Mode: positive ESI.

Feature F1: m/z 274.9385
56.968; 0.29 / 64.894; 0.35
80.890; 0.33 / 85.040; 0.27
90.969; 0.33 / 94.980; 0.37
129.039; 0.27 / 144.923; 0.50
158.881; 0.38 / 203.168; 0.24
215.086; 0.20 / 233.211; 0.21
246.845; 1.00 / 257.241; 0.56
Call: No confident match or formula. RT = 5.1 min

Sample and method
Sample origin: Homo sapiens
MS platform: Orbitrap Eclipse
Method: MS/MS in quadrupole linear ion trap
Material: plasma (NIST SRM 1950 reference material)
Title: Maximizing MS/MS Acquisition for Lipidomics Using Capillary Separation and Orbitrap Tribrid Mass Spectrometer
